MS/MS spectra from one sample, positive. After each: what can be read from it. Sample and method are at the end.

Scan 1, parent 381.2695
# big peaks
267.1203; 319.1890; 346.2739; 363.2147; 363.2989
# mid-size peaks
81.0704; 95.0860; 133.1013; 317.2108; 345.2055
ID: Low-mass fragments fit 133.1013 C10H13+, 95.0860 C7H11+, 81.0704 C6H9+. No formula scored well. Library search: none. tR 7.0 min.

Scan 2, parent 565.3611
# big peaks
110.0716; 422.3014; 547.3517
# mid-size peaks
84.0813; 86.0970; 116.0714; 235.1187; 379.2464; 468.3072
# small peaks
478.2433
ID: Losses from the precursor: H2O to 547.3517. Low-mass fragments fit 116.0714 C5H10NO2+, 86.0970 C5H12N+, 84.0813 C5H10N+. No formula scored well. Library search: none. tR 5.4 min.

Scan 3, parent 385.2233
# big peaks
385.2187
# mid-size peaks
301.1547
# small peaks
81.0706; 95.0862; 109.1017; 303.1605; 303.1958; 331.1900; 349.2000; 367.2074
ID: Low-mass fragments fit 109.1017 C8H13+, 95.0862 C7H11+, 81.0706 C6H9+. Formula candidates: C21H29N4O3+ 0.30. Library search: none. tR 5.4 min.

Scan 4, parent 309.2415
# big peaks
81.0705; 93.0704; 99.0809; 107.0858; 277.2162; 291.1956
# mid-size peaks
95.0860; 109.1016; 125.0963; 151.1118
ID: Likely the lipid FA 18:3;O methyl ester (C19H32O3, [M+H]+). tR 7.3 min.
Annotated peaks: 277.2162 C18H29O2+ (CH4O lost); 151.1118 C10H15O+ (C9H18O2 lost); 125.0963 C8H13O+ (C11H20O2 lost); 109.1016 C8H13+; 107.0858 C8H11+; 99.0809 C6H11O+; 95.0860 C7H11+; 93.0704 C7H9+; 81.0705 C6H9+

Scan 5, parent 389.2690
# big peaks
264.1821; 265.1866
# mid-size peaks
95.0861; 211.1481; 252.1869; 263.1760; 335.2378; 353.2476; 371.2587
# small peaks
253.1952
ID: Losses from the precursor: H2O to 371.2587, 2 H2O to 353.2476, 3 H2O to 335.2378. Low-mass fragments fit 95.0861 C7H11+. No formula scored well. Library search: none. tR 5.2 min.

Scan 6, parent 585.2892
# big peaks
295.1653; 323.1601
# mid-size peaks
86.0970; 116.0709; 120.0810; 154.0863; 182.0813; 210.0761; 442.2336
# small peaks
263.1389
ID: Ion C30H41N4O8+, likely [M+H]+ of C30H40N4O8; structure open. tR 6.0 min.
Annotated peaks: 442.2336 C24H32N3O5+ (C6H9NO3 lost); 323.1601 C16H23N2O5+; 295.1653 C15H23N2O4+; 263.1389 C14H19N2O3+; 210.0761 C10H12NO4+; 182.0813 C9H12NO3+; 154.0863 C8H12NO2+; 120.0810 C8H10N+; 116.0709 C5H10NO2+; 86.0970 C5H12N+

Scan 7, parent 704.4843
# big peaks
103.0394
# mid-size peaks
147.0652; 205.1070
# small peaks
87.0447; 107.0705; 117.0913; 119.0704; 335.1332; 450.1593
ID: Low-mass fragments fit 119.0704 C5H11O3+, 103.0394 C4H7O3+, 87.0447 C4H7O2+. Formula candidates: C37H71NO9P+ 0.35; C39H66N3O8+ 0.15. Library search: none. tR 7.4 min.

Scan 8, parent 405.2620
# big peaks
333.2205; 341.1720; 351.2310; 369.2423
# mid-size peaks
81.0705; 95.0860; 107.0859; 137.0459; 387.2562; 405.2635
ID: Best ion formula, uncertain: C24H37O5+. Class: Steroids and steroid derivatives. tR 7.0 min.
Annotated peaks: 405.2635 precursor; 369.2423 C24H33O3+ (2 H2O lost); 351.2310 C24H31O2+ (3 H2O lost); 333.2205 C24H29O+ (H8O4 lost); 107.0859 C8H11+; 95.0860 C7H11+; 81.0705 C6H9+

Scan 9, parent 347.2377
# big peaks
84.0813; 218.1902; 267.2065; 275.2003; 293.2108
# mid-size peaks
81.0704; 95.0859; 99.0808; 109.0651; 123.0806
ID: Low-mass fragments fit 123.0806 C8H11O+, 109.0651 C7H9O+, 99.0808 C6H11O+, 95.0859 C7H11+, 84.0813 C5H10N+, 81.0704 C6H9+. Commonly read as 84.0813 (lysine or pipecolate immonium), though other structures fit. No formula scored well. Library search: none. tR 5.1 min.

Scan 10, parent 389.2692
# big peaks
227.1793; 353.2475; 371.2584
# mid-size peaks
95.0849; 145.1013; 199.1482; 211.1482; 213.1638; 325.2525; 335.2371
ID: Composition C24H37O4+; not identified further. A better scan would help confirm this. tR 6.1 min.
Annotated peaks: 371.2584 C24H35O3+ (H2O lost); 353.2475 C24H33O2+ (2 H2O lost); 335.2371 C24H31O+ (3 H2O lost); 325.2525 C23H33O+ (CH2O2 + H2O lost); 227.1793 C17H23+ (C7H14O4 lost); 213.1638 C16H21+ (C8H16O4 lost); 211.1482 C16H19+ (C8H18O4 lost); 199.1482 C15H19+ (C9H18O4 lost); 145.1013 C11H13+; 95.0849 C7H11+

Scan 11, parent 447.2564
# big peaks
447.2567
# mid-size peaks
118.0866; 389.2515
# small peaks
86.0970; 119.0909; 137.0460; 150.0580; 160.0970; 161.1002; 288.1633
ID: Best ion formula, uncertain: C20H40NaO9+. This ion alone may not settle the call. tR 5.8 min.

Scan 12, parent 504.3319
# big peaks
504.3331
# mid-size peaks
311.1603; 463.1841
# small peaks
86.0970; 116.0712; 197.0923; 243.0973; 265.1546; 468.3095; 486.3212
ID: Best ion formula, uncertain: C29H46NO6+. tR 5.3 min.

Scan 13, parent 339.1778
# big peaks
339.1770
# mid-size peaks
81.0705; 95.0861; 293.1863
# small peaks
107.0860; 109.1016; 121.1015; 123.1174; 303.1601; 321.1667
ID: Losses from the precursor: H2O to 321.1667. Low-mass fragments fit 123.1174 C9H15+, 121.1015 C9H13+, 109.1016 C8H13+, 107.0860 C8H11+, 95.0861 C7H11+, 81.0705 C6H9+. No formula scored well. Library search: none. tR 5.2 min.

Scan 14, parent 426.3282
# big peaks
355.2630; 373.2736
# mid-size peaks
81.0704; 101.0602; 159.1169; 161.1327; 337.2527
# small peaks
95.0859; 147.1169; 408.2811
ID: Low-mass fragments fit 161.1327 C12H17+, 159.1169 C12H15+, 147.1169 C11H15+, 101.0602 C5H9O2+, 95.0859 C7H11+, 81.0704 C6H9+. No formula scored well. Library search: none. tR 6.7 min.

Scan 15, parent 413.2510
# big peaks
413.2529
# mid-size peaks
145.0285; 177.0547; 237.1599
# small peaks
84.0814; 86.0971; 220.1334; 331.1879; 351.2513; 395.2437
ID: Low-mass fragments fit 86.0971 C5H12N+, 84.0814 C5H10N+. No formula scored well. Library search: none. tR 5.0 min.

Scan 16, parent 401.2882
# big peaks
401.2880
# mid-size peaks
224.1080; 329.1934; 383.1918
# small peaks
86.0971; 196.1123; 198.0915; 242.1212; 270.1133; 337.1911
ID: Low-mass fragments fit 86.0971 C5H12N+. Commonly read as 86.0971 (leucine or isoleucine immonium), though other structures fit. No formula scored well. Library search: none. tR 5.6 min.

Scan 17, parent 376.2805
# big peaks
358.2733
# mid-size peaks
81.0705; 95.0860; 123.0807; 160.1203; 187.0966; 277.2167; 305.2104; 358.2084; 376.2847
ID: Low-mass fragments fit 123.0807 C8H11O+, 95.0860 C7H11+, 81.0705 C6H9+. No formula scored well. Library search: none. tR 6.6 min.

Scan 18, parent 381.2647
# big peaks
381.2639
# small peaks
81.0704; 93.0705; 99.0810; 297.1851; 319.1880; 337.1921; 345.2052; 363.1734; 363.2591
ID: Low-mass fragments fit 99.0810 C6H11O+, 93.0705 C7H9+, 81.0704 C6H9+. No formula scored well. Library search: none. tR 5.8 min.

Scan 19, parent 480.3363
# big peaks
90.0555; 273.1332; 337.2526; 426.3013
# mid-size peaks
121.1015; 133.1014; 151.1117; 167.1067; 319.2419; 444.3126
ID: Low-mass fragments fit 133.1014 C10H13+, 121.1015 C9H13+, 90.0555 C3H8NO2+. No formula scored well. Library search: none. tR 6.1 min.

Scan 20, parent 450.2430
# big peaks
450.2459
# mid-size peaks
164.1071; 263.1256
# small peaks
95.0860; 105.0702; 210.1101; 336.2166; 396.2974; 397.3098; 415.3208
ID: Low-mass fragments fit 164.1071 C10H14NO+, 105.0702 C8H9+, 95.0860 C7H11+. No formula scored well. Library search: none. tR 7.0 min.

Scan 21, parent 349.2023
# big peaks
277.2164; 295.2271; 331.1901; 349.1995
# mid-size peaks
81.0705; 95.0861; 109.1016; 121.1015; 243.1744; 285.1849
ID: Ion C20H29O5+, likely [M+H]+ of C20H28O5; structure open. tR 5.6 min.
Annotated peaks: 349.1995 precursor; 331.1901 C20H27O4+ (H2O lost); 285.1849 C19H25O2+ (CH2O2 + H2O lost); 277.2164 C18H29O2+ (C2O3 lost); 243.1744 C17H23O+ (C3H6O4 lost); 121.1015 C9H13+; 109.1016 C8H13+; 95.0861 C7H11+; 81.0705 C6H9+

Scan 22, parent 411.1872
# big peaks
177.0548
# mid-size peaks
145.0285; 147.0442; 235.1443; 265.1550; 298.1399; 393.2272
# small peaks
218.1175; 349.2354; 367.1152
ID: Formula candidates: C18H27N4O7+ 0.15. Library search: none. tR 5.3 min.

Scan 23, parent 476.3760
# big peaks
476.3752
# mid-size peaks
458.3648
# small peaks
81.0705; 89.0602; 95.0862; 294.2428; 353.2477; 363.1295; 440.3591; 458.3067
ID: Losses from the precursor: H2O to 458.3648. Low-mass fragments fit 95.0862 C7H11+, 89.0602 C4H9O2+, 81.0705 C6H9+. Commonly read as 89.0602 (polyethylene glycol unit), though other structures fit. No formula scored well. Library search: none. tR 6.8 min.

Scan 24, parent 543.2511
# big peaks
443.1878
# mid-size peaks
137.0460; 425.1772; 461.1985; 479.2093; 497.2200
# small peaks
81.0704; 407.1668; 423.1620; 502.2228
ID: Low-mass fragments fit 137.0460 C5H5N4O+. Formula candidates: C20H39N4O13+ 0.19. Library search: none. tR 6.8 min.

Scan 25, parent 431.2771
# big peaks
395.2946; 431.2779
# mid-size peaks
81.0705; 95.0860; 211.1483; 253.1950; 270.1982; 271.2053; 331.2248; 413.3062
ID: Best ion formula, uncertain: C24H40NaO5+. This spectrum alone may not be enough to confirm it. tR 7.0 min.
Annotated peaks: 431.2779 precursor; 331.2248 C19H32NaO3+ (C5H8O2 lost); 271.2053 C19H27O+ (C5H13NaO4 lost); 211.1483 C16H19+; 95.0860 C7H11+; 81.0705 C6H9+

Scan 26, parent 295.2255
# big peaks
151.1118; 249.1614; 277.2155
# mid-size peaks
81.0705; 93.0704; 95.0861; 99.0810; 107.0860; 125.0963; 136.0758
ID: Losses from the precursor: H2O to 277.2155. Low-mass fragments fit 151.1118 C10H15O+, 125.0963 C8H13O+, 107.0860 C8H11+, 99.0810 C6H11O+, 95.0861 C7H11+, 93.0704 C7H9+, 81.0705 C6H9+. No formula scored well. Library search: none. tR 5.7 min.

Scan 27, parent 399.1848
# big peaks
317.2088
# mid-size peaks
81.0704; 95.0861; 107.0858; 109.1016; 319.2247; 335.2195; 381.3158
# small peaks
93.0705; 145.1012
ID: Low-mass fragments fit 145.1012 C11H13+, 109.1016 C8H13+, 107.0858 C8H11+, 95.0861 C7H11+, 93.0705 C7H9+, 81.0704 C6H9+. No formula scored well. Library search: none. tR 6.5 min.

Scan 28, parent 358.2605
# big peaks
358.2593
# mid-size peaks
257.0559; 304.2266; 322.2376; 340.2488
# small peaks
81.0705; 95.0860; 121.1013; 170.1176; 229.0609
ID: Ion C19H36NO5+, likely [M+H]+ of C19H35NO5; structure open. tR 5.4 min.
Annotated peaks: 358.2593 precursor; 340.2488 C19H34NO4+ (H2O lost); 322.2376 C19H32NO3+ (2 H2O lost); 304.2266 C19H30NO2+ (3 H2O lost); 170.1176 C9H16NO2+ (C10H20O3 lost); 121.1013 C9H13+; 95.0860 C7H11+; 81.0705 C6H9+

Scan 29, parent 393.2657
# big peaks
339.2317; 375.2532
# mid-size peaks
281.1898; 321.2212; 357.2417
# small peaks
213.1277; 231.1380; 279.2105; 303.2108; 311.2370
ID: Ion C23H37O5+, likely [M+H]+ of C23H36O5; structure open. tR 6.2 min.
Structure candidates for C23H36O5 [M+H]+, most likely first: CC(CC(=O)O)C1CCC2C3C(=O)CC4CC(O)CCC4(C)C3CC(O)C12C, p=0.48; CC(CCC(=O)O)C1CCC2C3C(O)CC4CC(O)CCC4(C)C3CC3OC312, p=0.06; 20,22-dihydrodigoxigenin, CC12CCC(O)CC1CCC1C2CC(O)C2(C)C(C3COC(=O)C3)CCC12O, p=0.04; CC(CCC(=O)O)C1CCC2C3CCC4CC(O)CCC4(C)C3C(=O)C(O)C12, p=0.03; not listed, p=0.39
Annotated peaks: 375.2532 C23H35O4+ (H2O lost); 357.2417 C23H33O3+ (2 H2O lost); 339.2317 C23H31O2+ (3 H2O lost); 321.2212 C23H29O+ (H8O4 lost); 311.2370 C22H31O+ (CH6O4 lost); 303.2108 C23H27+ (H10O5 lost); 281.1898 C20H25O+ (C3H12O4 lost); 279.2105 C21H27+ (C2H10O5 lost); 231.1380 C15H19O2+ (C8H18O3 lost); 213.1277 C15H17O+ (C8H20O4 lost)

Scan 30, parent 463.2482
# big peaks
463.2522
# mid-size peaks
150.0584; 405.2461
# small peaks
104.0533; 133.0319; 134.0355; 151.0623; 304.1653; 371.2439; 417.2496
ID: Ion C20H40NaO10+, likely [M+Na]+ of C20H40O10; structure open. tR 4.9 min.

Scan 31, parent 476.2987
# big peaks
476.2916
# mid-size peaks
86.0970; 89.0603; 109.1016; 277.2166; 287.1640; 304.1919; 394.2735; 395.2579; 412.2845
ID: Losses from the precursor: CH2O2 + H2O to 412.2845. Low-mass fragments fit 109.1016 C8H13+, 89.0603 C4H9O2+, 86.0970 C5H12N+. Commonly read as 89.0603 (polyethylene glycol unit), 86.0970 (leucine or isoleucine immonium), though other structures fit. Formula candidates: C27H42NO6+ 0.44. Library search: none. tR 6.2 min.

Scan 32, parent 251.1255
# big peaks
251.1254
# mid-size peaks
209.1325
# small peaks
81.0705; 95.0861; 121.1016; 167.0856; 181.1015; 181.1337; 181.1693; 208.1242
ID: Composition C12H20NaO4+; not identified further. This ion alone may not settle the call. tR 6.5 min.

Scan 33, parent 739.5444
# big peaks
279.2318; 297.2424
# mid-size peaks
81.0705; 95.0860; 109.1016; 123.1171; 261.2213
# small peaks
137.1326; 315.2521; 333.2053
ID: Low-mass fragments fit 137.1326 C10H17+, 123.1171 C9H15+, 109.1016 C8H13+, 95.0860 C7H11+, 81.0705 C6H9+. No formula scored well. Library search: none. tR 6.8 min.

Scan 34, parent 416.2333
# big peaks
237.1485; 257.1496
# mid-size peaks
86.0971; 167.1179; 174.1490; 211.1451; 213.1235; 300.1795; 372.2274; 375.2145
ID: Low-mass fragments fit 86.0971 C5H12N+. Commonly read as 86.0971 (leucine or isoleucine immonium), though other structures fit. No formula scored well. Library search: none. tR 5.6 min.

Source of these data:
Mass spectrometer: Q Exactive
Preparation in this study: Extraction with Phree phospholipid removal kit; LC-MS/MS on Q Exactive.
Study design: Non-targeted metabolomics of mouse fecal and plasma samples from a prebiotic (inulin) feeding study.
Sample: run type: pooled QC
Dataset: Plasma and Fecal Samples
